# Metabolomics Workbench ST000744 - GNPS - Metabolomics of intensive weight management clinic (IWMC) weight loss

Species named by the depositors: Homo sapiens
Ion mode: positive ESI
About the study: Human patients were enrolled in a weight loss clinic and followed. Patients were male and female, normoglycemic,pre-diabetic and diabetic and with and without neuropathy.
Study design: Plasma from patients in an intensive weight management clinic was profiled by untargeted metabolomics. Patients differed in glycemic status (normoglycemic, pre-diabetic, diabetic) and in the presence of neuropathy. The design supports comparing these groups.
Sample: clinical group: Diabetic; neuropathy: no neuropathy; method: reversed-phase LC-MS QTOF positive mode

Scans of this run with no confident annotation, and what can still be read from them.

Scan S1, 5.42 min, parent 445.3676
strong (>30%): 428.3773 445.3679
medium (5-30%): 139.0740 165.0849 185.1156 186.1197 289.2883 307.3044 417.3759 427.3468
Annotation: Best ion formula, uncertain: C29H49O3+. A better scan would help confirm this.

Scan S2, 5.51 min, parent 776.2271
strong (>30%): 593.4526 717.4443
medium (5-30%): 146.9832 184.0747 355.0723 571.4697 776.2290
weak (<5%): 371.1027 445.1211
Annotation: Reads as siloxane background ion. A better scan would help confirm this. Estimated probability 0.93.

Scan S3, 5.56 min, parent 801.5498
strong (>30%): 219.1739 [C15H23O+] 784.5235 [C48H70N3O6+] 801.5497 [C48H73N4O6+ precursor]
medium (5-30%): 203.1428 [C14H19O+] 728.4620 [C44H62N3O6+]
weak (<5%): 220.1441 566.3560 616.3361 672.3988 798.9926
Annotation: Tentatively Irganox 3114, CC(C)(C)c1cc(Cn2c(=O)n(Cc3cc(C(C)(C)C)c(O)c(C(C)(C)C)c3)c(=O)n(Cc3cc(C(C)(C)C)c(O)c(C(C)(C)C)c3)c2=O)cc(C(C)(C)C)c1O (C48H69N3O6, [M+NH4]+). Class: Benzene and substituted derivatives. Estimated probability 0.66.
Possible structures for C48H69N3O6 [M+NH4]+ (probability): Irganox 3114, CC(C)(C)c1cc(Cn2c(=O)n(Cc3cc(C(C)(C)C)c(O)c(C(C)(C)C)c3)c(=O)n(Cc3cc(C(C)(C)C)c(O)c(C(C)(C)C)c3)c2=O)cc(C(C)(C)C)c1O (0.66); none of these (0.34)

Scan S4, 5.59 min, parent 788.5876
strong (>30%): 730.5367 [C40H77NO8P+] 788.5905 [C42H83N3O8P+ precursor]
medium (5-30%): 184.0721
Annotation: Best ion formula, uncertain: C42H83N3O8P+. Estimated probability 0.58.
Possible structures for C42H82N3O8P [M+H]+ (probability): CCCCCCCCCCCCCCCC(=O)OCC(COP(=O)([O-])OCC[N+](C)(C)C)OC(=O)CCCCCCCCCCCCC1(CCCC)N=N1 (0.14); CCCCCCCCCCCCCCCCCC(=O)OCC(COP(=O)([O-])OCC[N+](C)(C)C)OC(=O)CCCCCCCCCCC1(CCCC)N=N1 (0.05); CCCCCCCCCCCCCCCCCC(=O)OCC(COP(=O)([O-])OCC[N+](C)(C)C)OC(=O)CCCCC1(CCCCCCCCCC)N=N1 (0.03); none of these (0.78)

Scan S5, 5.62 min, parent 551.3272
strong (>30%): 439.2033 [C26H32O4P+] 495.2659 [C30H40O4P+] 551.3246 [C34H48O4P+ precursor]
medium (5-30%): 327.0739 383.1426 [C22H24O4P+]
Annotation: Tentatively bis(2,4-ditert-butylphenyl) phenyl phosphate, CC(C)(C)c1ccc(OP(=O)(Oc2ccccc2)Oc2ccc(C(C)(C)C)cc2C(C)(C)C)c(C(C)(C)C)c1 (C34H47O4P, [M+H]+). Class: Organic phosphoric acids and derivatives. Estimated probability 0.55.
Possible structures for C34H47O4P [M+H]+ (probability): bis(2,4-ditert-butylphenyl) phenyl phosphate, CC(C)(C)c1ccc(OP(=O)(Oc2ccccc2)Oc2ccc(C(C)(C)C)cc2C(C)(C)C)c(C(C)(C)C)c1 (0.55); none of these (0.45)

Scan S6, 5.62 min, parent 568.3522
strong (>30%): 439.2009 [C26H32O4P+] 495.2632 [C30H40O4P+] 551.3275 [C34H48O4P+]
medium (5-30%): 383.1402 [C22H24O4P+] 568.3520 [C34H51NO4P+ precursor]
weak (<5%): 327.0771 [C18H16O4P+]
Annotation: C34H51NO4P+; most likely C34H47O4P as [M+NH4]+. No structure assigned. Estimated probability 0.90.
Possible structures for C34H47O4P [M+NH4]+ (probability): bis(2,4-ditert-butylphenyl) phenyl phosphate, CC(C)(C)c1ccc(OP(=O)(Oc2ccccc2)Oc2ccc(C(C)(C)C)cc2C(C)(C)C)c(C(C)(C)C)c1 (0.22); CC(C)(C)c1ccc(OP(=O)(Oc2ccc(C(C)(C)C)cc2)Oc2ccc(C(C)(C)C)cc2C(C)(C)C)cc1 (in silico) (0.12); none of these (0.66)

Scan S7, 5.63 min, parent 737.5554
strong (>30%): 737.5568 [C40H79N2NaO6P+ precursor]
medium (5-30%): 554.4901 678.4802 [C37H70NNaO6P+]
weak (<5%): 735.1887
Annotation: Tentatively the lipid SM 35:2;O2 (C40H79N2O6P, [M+Na]+). Estimated probability 0.68.

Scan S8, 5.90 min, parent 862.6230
strong (>30%): 520.5062 [C34H66NO2+] 844.6135 [C46H86NO12+] 862.6197 [C46H88NO13+ precursor]
medium (5-30%): 264.2684 [C18H34N+] 502.4972 [C34H64NO+] 538.5159 [C34H68NO3+]
weak (<5%): 282.2794 682.5629 [C40H76NO7+] 744.5572 [C41H78NO10+] 804.5544
Annotation: Tentatively the lipid Hex2Cer 34:1;O2 (C46H87NO13, [M+H]+). Estimated probability 0.67.

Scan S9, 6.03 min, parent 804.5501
strong (>30%): 804.5490 [C44H80NNaO8P+ precursor]
medium (5-30%): 621.4789 745.4727 [C41H71NaO8P+]
weak (<5%): 146.9808 [C2H5NaO4P+] 184.0722 413.2632 414.2713 [C20H42NNaO4P+] 599.5019 801.9869
Annotation: C44H80NNaO8P+; most likely C44H80NO8P as [M+Na]+. No structure assigned. Class: Glycerophospholipids. Estimated probability 0.74.

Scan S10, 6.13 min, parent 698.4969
strong (>30%): 681.4724 [C42H65O7+] 698.4978 [C42H68NO7+ precursor]
medium (5-30%): 119.0853 [C9H11+]
weak (<5%): 413.3280 547.4025
Annotation: Best ion formula, uncertain: C42H68NO7+. Estimated probability 0.58.
Possible structures for C42H64O7 [M+NH4]+ (probability): CCCCCCCCCCCCCCCCCC(=O)OCC(O)C1OC(c2ccc(C)c(C)c2)OC2COC(c3ccc(C)c(C)c3)OC21 (0.14); none of these (0.86)

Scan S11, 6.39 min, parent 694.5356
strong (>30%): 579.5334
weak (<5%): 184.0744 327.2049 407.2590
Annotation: Candidate ion formulas, none certain: C44H72NO5+ (score 0.14, explains 94%).

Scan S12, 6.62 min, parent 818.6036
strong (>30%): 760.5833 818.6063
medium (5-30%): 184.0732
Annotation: Best ion formula, uncertain: C48H85NO7P+. A better scan would help confirm this.

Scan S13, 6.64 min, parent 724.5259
strong (>30%): 361.2733 [C23H37O3+] 364.2610 583.5071 [C39H67O3+] 724.5258 [C41H75NO7P+ precursor]
medium (5-30%): 484.2822 [C25H43NO6P+] 706.5093
weak (<5%): 203.1785 [C15H23+] 266.2838 [C18H36N+] 269.2264 [C20H29+] 279.2678 [C19H35O+]
Annotation: Tentatively the lipid PE O-36:5 (C41H74NO7P, [M+H]+). Estimated probability 0.59.

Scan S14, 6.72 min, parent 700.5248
strong (>30%): 337.2741 [C21H37O3+] 700.5270 [C39H75NO7P+ precursor]
medium (5-30%): 364.2612 559.5067 [C37H67O3+]
weak (<5%): 266.2844 279.2683 [C19H35O+] 460.2832 [C23H43NO6P+] 682.5170
Annotation: Tentatively the lipid PE O-34:3 (C39H74NO7P, [M+H]+). Estimated probability 0.58.

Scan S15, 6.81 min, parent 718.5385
strong (>30%): 577.5180 [C37H69O4+]
medium (5-30%): 184.0731 [C5H15NO4P+]
Annotation: Best ion formula, uncertain: C39H77NO8P+. Class: Glycerophospholipids. Estimated probability 0.80.
